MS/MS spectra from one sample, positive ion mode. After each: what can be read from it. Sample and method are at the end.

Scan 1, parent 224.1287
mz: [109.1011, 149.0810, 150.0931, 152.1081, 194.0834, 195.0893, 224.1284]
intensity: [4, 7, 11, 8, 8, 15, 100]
ion: ["C8H13+", null, null, "C9H14NO+", null, null, "C12H18NO3+ precursor"]
Annotation?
Ion formula probably C12H18NO3+. This scan alone may not settle the call. Estimated probability 0.81. It comes off at 3.4 min.

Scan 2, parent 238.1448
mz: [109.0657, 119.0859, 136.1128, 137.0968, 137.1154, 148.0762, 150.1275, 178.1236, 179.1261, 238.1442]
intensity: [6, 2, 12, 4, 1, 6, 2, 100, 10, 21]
ion: ["C7H9O+", null, "C9H14N+", null, null, "C9H10NO+", null, "C11H16NO+", null, "C13H20NO3+ precursor"]
Identity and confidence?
Likely formula C13H19NO3 ([M+H]+, ion C13H20NO3+). Estimated probability 0.86. It comes off at 4.3 min.

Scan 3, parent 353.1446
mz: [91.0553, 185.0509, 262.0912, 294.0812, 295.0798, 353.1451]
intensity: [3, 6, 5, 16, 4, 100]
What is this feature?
The ion is C25H22P+. It comes off at 4.3 min.

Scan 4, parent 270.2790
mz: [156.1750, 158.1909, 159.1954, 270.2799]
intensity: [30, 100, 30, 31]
ion: ["C10H22N+", "C10H24N+", null, "C17H36NO+ precursor"]
What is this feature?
Likely formula C17H35NO ([M+H]+, ion C17H36NO+). Estimated probability 0.75. It comes off at 5.4 min.

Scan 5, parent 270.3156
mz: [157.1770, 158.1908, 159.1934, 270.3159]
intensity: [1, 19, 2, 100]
ion: [null, "C10H24N+", null, "C18H40N+ precursor"]
Identity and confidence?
Ion formula probably C18H40N+. Class: Organonitrogen compounds. Estimated probability 0.65. It comes off at 5.4 min.

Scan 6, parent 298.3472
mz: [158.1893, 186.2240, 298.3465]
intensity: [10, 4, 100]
ion: ["C10H24N+", null, "C20H44N+ precursor"]
Identity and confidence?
The ion is C20H44N+. Class: Organonitrogen compounds. This scan alone may not settle the call. Estimated probability 0.98. It comes off at 6.0 min.

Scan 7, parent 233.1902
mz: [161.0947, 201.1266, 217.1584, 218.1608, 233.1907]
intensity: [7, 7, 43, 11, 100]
ion: ["C11H13O+", null, "C15H21O+", null, "C16H25O+ precursor"]
What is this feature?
Likely formula C16H24O ([M+H]+, ion C16H25O+). Estimated probability 0.74. It comes off at 6.4 min.

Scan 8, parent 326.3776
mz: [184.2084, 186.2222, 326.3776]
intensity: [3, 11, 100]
ion: [null, "C12H28N+", "C22H48N+ precursor"]
What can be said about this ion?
Likely Didecyl-dimethylammonium, CCCCCCCCCC[N+](C)(C)CCCCCCCCCC or a close isomer (C22H48N, [M]+). Class: Organonitrogen compounds. This scan alone may not settle the call. Estimated probability 0.76. It comes off at 6.5 min.
Candidates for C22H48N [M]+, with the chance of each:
- Didecyl-dimethylammonium, CCCCCCCCCC[N+](C)(C)CCCCCCCCCC 0.44
- not listed 0.56

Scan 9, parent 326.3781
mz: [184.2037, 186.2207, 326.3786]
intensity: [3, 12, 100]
ion: [null, "C12H28N+", "C22H48N+ precursor"]
Annotation?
Likely Didecyl-dimethylammonium, CCCCCCCCCC[N+](C)(C)CCCCCCCCCC or a close isomer (C22H48N, [M]+). Class: Organonitrogen compounds. This scan alone may not settle the call. Estimated probability 0.76. It comes off at 6.5 min.
Candidates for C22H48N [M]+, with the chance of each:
- Didecyl-dimethylammonium, CCCCCCCCCC[N+](C)(C)CCCCCCCCCC 0.44
- not listed 0.56

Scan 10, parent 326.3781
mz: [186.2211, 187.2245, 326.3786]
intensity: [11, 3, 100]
ion: ["C12H28N+", null, "C22H48N+ precursor"]
Best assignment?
Didecyl-dimethylammonium, CCCCCCCCCC[N+](C)(C)CCCCCCCCCC or a close isomer (C22H48N, [M]+). Class: Organonitrogen compounds. Estimated probability 0.96. It comes off at 6.5 min.
Candidates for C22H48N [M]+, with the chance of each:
- Didecyl-dimethylammonium, CCCCCCCCCC[N+](C)(C)CCCCCCCCCC 0.96
- not listed 0.04

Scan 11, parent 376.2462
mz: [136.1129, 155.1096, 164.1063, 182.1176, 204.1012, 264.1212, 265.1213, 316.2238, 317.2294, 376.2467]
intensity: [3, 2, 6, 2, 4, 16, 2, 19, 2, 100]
ion: ["C9H14N+", null, "C10H14NO+", "C10H16NO2+", "C12H14NO2+", "C12H19NNaO4+", null, "C18H31NNaO2+", null, "C20H35NNaO4+ precursor"]
Which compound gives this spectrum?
Likely formula C20H35NO4 ([M+Na]+, ion C20H35NNaO4+). Estimated probability 0.73. It comes off at 6.7 min.

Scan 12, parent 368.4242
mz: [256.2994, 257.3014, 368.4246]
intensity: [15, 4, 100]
ion: ["C17H38N+", null, "C25H54N+ precursor"]
Annotation?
[M]+ of C25H54N; best candidate, uncertain: methyltrioctylammonium, CCCCCCCC[N+](C)(CCCCCCCC)CCCCCCCC. Class: Organonitrogen compounds. Estimated probability 0.62. It comes off at 6.8 min.
Candidates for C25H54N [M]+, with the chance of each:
- methyltrioctylammonium, CCCCCCCC[N+](C)(CCCCCCCC)CCCCCCCC 0.62
- CCCCCCCCCCCCCCC[N+](C)(C)CCCCCCCC (in silico) 0.03
- not listed 0.35

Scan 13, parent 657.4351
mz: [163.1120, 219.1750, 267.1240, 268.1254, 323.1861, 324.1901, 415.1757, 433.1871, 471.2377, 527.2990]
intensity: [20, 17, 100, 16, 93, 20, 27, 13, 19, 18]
ion: ["C11H15O+", "C15H23O+", "C14H19O5+", null, "C18H27O5+", null, "C23H27O7+", "C23H29O8+", "C27H35O7+", "C31H43O7+"]
Annotation?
[M+H]+ of C39H60O8; best candidate, uncertain: CC(C)(C)c1cc(CCC(=O)OCC(CO)(CO)COC(=O)CCc2cc(C(C)(C)C)c(O)c(C(C)(C)C)c2)cc(C(C)(C)C)c1O. Class: Benzene and substituted derivatives. Estimated probability 0.65. It comes off at 7.3 min.
Candidates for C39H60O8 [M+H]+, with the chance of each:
- CC(C)(C)c1cc(CCC(=O)OCC(CO)(CO)COC(=O)CCc2cc(C(C)(C)C)c(O)c(C(C)(C)C)c2)cc(C(C)(C)C)c1O 0.65
- CC(C)(C)c1cc(CCC(=O)OCC(C)(COC(=O)CCc2cc(C(C)(C)C)c(O)c(C(C)(C)C)c2)C(O)O)cc(C(C)(C)C)c1O 0.07
- not listed 0.28

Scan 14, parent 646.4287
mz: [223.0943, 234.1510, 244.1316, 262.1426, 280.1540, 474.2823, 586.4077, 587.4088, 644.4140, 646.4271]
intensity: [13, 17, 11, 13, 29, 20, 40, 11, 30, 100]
ion: ["C10H16NaO4+", null, null, null, null, "C25H41NNaO6+", "C33H57NNaO6+", null, null, "C35H61NNaO8+ precursor"]
Identity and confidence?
Ion formula probably C35H61NNaO8+. Estimated probability 0.69. It comes off at 8.3 min.

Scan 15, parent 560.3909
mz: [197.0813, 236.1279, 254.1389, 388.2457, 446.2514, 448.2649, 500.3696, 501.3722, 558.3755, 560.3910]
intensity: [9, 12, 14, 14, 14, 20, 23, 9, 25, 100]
ion: ["C10H13O4+", "C13H18NO3+", "C13H20NO4+", "C21H35NNaO4+", "C23H37NNaO6+", "C23H39NNaO6+", "C29H51NNaO4+", null, null, "C31H55NNaO6+ precursor"]
Best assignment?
Likely formula C31H55NO6 ([M+Na]+, ion C31H55NNaO6+). Estimated probability 0.75. It comes off at 8.3 min.

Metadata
Source: Capsicum annuum
Acquired on: maXis
Method: maXis QTOF, C18, positive mode
Material: yellow leaf
Project: 3D Nightshade MaXis
Tags: Plant, Metabolomics, Untargeted Metabolomics, Nightshade
